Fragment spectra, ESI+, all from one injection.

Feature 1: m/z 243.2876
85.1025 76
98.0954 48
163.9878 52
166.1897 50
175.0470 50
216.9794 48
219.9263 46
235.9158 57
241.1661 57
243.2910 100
Tentative composition C16H36N+. The selected precursor is its M+1 isotope peak. tR 10.6 min.

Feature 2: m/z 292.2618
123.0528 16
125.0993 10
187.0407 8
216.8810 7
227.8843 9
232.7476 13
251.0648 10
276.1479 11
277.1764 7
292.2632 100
Tentative composition C17H35NNaO+. Another ion of the same compound would help confirm this. tR 10.7 min.

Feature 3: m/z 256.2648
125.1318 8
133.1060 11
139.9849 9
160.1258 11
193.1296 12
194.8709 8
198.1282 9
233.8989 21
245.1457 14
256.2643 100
Tentative composition C16H34NO+. This scan alone may not settle the call. tR 10.9 min.

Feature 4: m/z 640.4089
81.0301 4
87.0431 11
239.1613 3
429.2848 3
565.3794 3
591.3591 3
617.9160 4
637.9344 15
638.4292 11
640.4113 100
Precursor loses C2H5NO2 to 565.3794. Low-mass fragments fit 87.0431 C4H7O2+. No formula scored well. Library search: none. tR 11.6 min.

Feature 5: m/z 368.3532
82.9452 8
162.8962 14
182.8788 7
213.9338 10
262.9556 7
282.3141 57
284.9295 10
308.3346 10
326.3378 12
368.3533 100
Tentative composition C23H46NO2+. tR 12.7 min.

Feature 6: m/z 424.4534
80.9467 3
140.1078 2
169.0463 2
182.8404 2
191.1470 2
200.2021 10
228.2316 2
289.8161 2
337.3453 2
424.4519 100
Candidate ion formulas, none certain: C28H58NO+ 0.19. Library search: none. tR 12.9 min.

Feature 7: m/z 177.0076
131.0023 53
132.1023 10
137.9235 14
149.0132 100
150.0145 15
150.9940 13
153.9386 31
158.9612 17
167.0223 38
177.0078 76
Reads as metal adduct ion. This scan alone may not settle the call. tR 13.4 min.

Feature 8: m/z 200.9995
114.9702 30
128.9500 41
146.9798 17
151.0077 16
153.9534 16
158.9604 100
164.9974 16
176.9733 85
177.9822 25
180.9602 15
Ion C6H6ClN4S+, likely [M+H]+ of C6H5ClN4S; structure open. Much of the strong signal is not assigned to this ion. tR 13.6 min.

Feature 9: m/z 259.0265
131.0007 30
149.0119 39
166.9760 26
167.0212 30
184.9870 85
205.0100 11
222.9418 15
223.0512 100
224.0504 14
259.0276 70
Precursor loses HCl to 223.0512. No formula scored well. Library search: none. tR 13.6 min.

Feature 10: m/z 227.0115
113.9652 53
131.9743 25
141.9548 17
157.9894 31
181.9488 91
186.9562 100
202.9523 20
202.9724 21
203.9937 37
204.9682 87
Reads as inorganic or metal-containing ion. tR 14.2 min.

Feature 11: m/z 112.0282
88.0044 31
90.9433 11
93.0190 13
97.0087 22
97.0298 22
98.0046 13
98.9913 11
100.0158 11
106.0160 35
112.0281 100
No formula scored well. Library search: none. tR 14.5 min.

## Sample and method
Species: Mus musculus
MS platform: Bruker impact HD (Q-TOF)
Preparation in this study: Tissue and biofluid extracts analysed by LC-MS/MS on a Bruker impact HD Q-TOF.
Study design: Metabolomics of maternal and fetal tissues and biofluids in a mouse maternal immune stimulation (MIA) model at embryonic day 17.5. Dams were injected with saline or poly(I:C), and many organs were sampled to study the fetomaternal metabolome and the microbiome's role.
Material: maternal liver
Time: embryonic day 17.5
Treatment: poly(I:C) (maternal immune stimulation)
Dataset: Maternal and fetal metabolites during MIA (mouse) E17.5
